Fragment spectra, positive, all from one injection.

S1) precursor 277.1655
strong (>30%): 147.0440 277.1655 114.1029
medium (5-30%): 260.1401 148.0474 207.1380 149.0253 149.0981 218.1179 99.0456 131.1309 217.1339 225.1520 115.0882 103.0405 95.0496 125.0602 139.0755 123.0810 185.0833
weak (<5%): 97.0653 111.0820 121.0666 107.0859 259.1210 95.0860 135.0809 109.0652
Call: Likely Coumaroyl agmatine, NC(N)=NCCCCNC(=O)C=Cc1ccc(O)cc1 or a close isomer (C14H20N4O2, [M+H]+). Class: Cinnamic acids and derivatives. Estimated probability 0.86. tR 1.5 min.
Possible structures for C14H20N4O2 [M+H]+ (probability): 46% Coumaroyl agmatine, NC(N)=NCCCCNC(=O)C=Cc1ccc(O)cc1; 54% none of these
Peak formulas, by exact mass: 95.0496: C6H7O+; 95.0860: C7H11+; 97.0653: C6H9O+; 107.0859: C8H11+; 109.0652: C7H9O+; 114.1029: C5H12N3+; 125.0602: C7H9O2+; 135.0809: C9H11O+; 139.0755: C8H11O2+; 147.0440: C9H7O2+; 217.1339: C13H17N2O+ loss of CH4N2O; 218.1179: C13H16NO2+ loss of CH5N3; 260.1401: C14H18N3O2+ loss of NH3; 277.1655: C14H21N4O2+ precursor

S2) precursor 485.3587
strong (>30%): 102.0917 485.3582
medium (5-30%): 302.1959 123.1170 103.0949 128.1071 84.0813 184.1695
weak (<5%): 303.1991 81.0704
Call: [M+H]+ of C26H48N2O6, probably CC1(C)CC(OC(=O)CCC(=O)OC2CC(C)(C)N(CCO)C(C)(C)C2)CC(C)(C)N1CCO. Class: Piperidines. Estimated probability 0.72. tR 1.5 min.
Possible structures for C26H48N2O6 [M+H]+ (probability): 72% CC1(C)CC(OC(=O)CCC(=O)OC2CC(C)(C)N(CCO)C(C)(C)C2)CC(C)(C)N1CCO; 4% CCON1C(C)(C)CC(OC(=O)CCC(=O)OC2CC(C)(C)N(OCC)C(C)(C)C2)CC1(C)C; 24% none of these
Peak formulas, by exact mass: 84.0813: C5H10N+ tetrahydropyridinium (piperidine type); 102.0917: C5H12NO+; 123.1170: C9H15+; 128.1071: C7H14NO+; 184.1695: C11H22NO+ (piece *C1CC(C)(C)N(CCO)C(C)(C)C1); 302.1959: C15H28NO5+ (piece *OC(=O)CCC(=O)OC1CC(C)(C)N(CCO)C(C)(C)C1); 485.3582: C26H49N2O6+ precursor

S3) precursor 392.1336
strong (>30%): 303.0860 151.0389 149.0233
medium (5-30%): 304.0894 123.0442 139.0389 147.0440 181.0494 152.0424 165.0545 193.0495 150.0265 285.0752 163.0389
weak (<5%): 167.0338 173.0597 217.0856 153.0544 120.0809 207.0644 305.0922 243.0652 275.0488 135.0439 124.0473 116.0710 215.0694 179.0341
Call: C19H22NO8+; most likely C19H18O8 as [M+NH4]+. No structure assigned. Estimated probability 0.89. tR 1.5 min.
Peak formulas, by exact mass: 123.0442: C7H7O2+; 139.0389: C7H7O3+; 147.0440: C9H7O2+; 149.0233: C8H5O3+; 151.0389: C8H7O3+; 163.0389: C9H7O3+; 165.0545: C9H9O3+; 181.0494: C9H9O4+; 193.0495: C10H9O4+; 285.0752: C16H13O5+; 303.0860: C16H15O6+ loss of C3H7NO2

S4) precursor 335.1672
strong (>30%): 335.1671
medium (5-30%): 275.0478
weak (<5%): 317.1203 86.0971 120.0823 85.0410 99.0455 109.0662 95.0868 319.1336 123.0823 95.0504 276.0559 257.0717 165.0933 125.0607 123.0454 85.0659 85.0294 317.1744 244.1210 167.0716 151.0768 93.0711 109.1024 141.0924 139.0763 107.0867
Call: By mass alone: 139.0763 C8H11O2+, 86.0971 C5H12N+. Possible markers: 86.0971 (leucine or isoleucine immonium). No confident formula. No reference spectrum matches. tR 1.6 min.

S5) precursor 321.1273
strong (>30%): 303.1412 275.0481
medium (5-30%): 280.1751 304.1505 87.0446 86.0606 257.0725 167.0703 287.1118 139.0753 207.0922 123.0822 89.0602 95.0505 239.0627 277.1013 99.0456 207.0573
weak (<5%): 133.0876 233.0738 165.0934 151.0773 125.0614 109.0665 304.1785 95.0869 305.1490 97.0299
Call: By mass alone: 89.0602 C4H9O2+, 87.0446 C4H7O2+, 86.0606 C4H8NO+. No confident formula. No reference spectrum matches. tR 1.6 min.

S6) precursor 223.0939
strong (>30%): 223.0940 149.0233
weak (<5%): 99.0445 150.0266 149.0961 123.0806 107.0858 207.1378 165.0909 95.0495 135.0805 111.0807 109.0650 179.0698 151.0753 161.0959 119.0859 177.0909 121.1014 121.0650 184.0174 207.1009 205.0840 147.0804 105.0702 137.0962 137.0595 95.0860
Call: Best ion formula, uncertain: C10H16NaO4+. A better scan would help confirm this. tR 1.6 min.

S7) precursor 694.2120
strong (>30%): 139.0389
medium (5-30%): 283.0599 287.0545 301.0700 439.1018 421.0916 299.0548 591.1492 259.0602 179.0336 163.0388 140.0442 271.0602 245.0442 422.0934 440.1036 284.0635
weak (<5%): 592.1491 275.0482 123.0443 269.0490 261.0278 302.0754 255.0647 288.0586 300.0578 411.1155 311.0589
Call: Tentative formulas, best first: C35H36NO14+, score 0.44. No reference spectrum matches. tR 1.6 min.

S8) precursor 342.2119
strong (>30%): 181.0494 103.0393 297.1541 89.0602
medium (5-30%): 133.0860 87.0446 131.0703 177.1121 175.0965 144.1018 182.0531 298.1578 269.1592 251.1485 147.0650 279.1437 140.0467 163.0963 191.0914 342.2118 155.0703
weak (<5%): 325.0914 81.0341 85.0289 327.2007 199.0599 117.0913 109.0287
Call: Best ion formula, uncertain: C14H32NO8+. Estimated probability 0.67. tR 1.7 min.
Peak formulas, by exact mass: 81.0341: C5H5O+; 85.0289: C4H5O2+; 87.0446: C4H7O2+; 89.0602: C4H9O2+; 103.0393: C4H7O3+; 131.0703: C6H11O3+; 133.0860: C6H13O3+; 147.0650: C6H11O4+; 155.0703: C8H11O3+; 163.0963: C7H15O4+; 175.0965: C8H15O4+; 177.1121: C8H17O4+; 181.0494: C9H9O4+; 251.1485: C11H23O6+ loss of C3H9NO2; 269.1592: C11H25O7+ loss of C3H7NO; 279.1437: C12H23O7+ loss of C2H9NO; 297.1541: C12H25O8+ loss of C2H7N; 342.2118: C14H32NO8+ precursor

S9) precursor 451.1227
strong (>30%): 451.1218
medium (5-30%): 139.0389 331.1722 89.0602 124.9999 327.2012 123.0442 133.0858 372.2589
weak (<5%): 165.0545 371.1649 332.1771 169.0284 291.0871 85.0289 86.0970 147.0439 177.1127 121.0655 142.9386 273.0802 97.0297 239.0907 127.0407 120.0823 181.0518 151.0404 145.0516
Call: Losses from the precursor: SO3 to 371.1649. By mass alone: 123.0442 C7H7O2+, 121.0655 C8H9O+, 89.0602 C4H9O2+, 86.0970 C5H12N+, 85.0289 C4H5O2+. Possible markers: 89.0602 (polyethylene glycol unit). No confident formula. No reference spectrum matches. tR 1.7 min.

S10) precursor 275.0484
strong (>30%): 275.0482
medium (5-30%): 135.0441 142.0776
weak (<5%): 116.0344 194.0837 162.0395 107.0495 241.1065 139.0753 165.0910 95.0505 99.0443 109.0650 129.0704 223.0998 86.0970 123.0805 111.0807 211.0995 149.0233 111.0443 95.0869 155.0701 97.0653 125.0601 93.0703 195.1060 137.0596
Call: Tentatively Ensulizole, O=S(=O)(O)c1ccc2nc(-c3ccccc3)[nH]c2c1 or a related isomer (C13H10N2O3S, [M+H]+). tR 1.7 min.

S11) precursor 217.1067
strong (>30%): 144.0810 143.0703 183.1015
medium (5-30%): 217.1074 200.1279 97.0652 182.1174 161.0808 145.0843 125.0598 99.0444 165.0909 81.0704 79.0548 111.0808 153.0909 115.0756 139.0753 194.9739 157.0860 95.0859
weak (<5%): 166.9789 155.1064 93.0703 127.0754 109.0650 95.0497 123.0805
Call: Best ion formula, uncertain: C10H17O5+. A better scan would help confirm this. tR 1.7 min.

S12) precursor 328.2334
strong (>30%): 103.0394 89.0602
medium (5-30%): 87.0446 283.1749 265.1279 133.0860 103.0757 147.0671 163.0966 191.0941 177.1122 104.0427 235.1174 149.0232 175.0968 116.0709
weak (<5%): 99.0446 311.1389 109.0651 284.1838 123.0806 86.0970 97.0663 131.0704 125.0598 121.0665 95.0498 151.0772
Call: C14H34NO7+; most likely C14H30O7 as [M+NH4]+. No structure assigned. Class: Organooxygen compounds. A better scan would help confirm this. Estimated probability 0.72. tR 1.7 min.
Possible structures for C14H30O7 [M+NH4]+ (probability): 25% CCOCCOCCOCCOCCOCCOCCO; 75% none of these
Peak formulas, by exact mass: 87.0446: C4H7O2+; 89.0602: C4H9O2+; 99.0446: C5H7O2+; 103.0394: C4H7O3+; 103.0757: C5H11O2+; 109.0651: C7H9O+; 133.0860: C6H13O3+; 163.0966: C7H15O4+; 175.0968: C8H15O4+; 177.1122: C8H17O4+; 283.1749: C12H27O7+ loss of C2H7N

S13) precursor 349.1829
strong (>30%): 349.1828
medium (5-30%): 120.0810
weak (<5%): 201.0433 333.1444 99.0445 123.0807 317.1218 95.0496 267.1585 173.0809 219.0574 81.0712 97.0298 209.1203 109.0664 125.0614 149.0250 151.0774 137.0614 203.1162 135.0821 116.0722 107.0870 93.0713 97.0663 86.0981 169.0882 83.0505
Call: By mass alone: 120.0810 C8H10N+, 99.0445 C5H7O2+, 95.0496 C6H7O+. Possible markers: 120.0810 (phenylalanine immonium). No confident formula. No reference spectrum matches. tR 1.7 min.

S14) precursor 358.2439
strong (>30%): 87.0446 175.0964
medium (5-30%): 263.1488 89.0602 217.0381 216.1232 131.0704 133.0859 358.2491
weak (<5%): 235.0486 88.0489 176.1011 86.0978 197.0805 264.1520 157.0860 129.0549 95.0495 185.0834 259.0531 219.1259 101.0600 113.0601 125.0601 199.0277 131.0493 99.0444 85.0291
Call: By mass alone: 131.0704 C6H11O3+, 89.0602 C4H9O2+, 87.0446 C4H7O2+. No confident formula. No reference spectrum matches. tR 1.8 min.

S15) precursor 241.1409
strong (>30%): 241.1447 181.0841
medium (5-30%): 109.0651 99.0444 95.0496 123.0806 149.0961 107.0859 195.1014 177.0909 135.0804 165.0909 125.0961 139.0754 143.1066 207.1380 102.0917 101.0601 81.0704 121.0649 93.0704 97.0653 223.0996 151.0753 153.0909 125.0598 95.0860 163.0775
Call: By mass alone: 102.0917 C5H12NO+, 101.0601 C5H9O2+. No confident formula. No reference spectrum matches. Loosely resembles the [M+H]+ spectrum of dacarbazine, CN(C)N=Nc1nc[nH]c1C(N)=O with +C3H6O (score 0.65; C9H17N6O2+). tR 1.8 min.

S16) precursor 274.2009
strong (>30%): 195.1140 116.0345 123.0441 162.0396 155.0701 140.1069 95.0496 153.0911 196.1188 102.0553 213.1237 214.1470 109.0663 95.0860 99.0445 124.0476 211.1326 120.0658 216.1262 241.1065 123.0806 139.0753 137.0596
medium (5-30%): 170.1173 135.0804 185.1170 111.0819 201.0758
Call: Best ion formula, uncertain: C14H28NO4+. A better scan would help confirm this. Some main peaks are unassigned, so the spectrum may be mixed. tR 1.8 min.

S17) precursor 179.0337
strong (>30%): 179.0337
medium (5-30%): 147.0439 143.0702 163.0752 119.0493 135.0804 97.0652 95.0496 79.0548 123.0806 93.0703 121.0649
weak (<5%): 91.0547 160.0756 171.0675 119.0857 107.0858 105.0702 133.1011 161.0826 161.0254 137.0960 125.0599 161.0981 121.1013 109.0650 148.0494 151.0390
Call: C9H7O4+; most likely C9H6O4 as [M+H]+. No structure assigned. tR 1.8 min.

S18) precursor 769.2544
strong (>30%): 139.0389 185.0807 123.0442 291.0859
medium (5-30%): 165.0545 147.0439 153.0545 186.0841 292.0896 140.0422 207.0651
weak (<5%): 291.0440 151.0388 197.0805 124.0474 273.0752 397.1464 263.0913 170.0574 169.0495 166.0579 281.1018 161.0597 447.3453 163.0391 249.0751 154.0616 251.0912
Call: Best ion formula, uncertain: C35H45O19+. Estimated probability 0.67. tR 1.8 min.
Peak formulas, by exact mass: 123.0442: C7H7O2+; 139.0389: C7H7O3+; 147.0439: C9H7O2+; 153.0545: C8H9O3+; 165.0545: C9H9O3+; 185.0807: C9H13O4+; 207.0651: C11H11O4+; 291.0859: C15H15O6+

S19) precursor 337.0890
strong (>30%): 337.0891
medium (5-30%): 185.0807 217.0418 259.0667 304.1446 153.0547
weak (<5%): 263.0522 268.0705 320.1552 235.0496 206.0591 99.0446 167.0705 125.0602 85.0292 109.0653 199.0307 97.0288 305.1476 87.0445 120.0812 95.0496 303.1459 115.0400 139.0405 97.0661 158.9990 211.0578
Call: By mass alone: 153.0547 C8H9O3+, 125.0602 C7H9O2+, 120.0812 C8H10N+, 109.0653 C7H9O+, 99.0446 C5H7O2+, 97.0288 C5H5O2+, 95.0496 C6H7O+, 87.0445 C4H7O2+, 85.0292 C4H5O2+. Possible markers: 120.0812 (phenylalanine immonium). No confident formula. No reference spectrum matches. tR 1.8 min.

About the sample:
Source given for the study: environmental samples
Acquired on: Q-Exactive
Preparation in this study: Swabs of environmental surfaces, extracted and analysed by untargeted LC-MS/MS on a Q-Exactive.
This injection: material: environmental swab; setting: human habitat
Data set: MS Human Habitat Group 2
MassIVE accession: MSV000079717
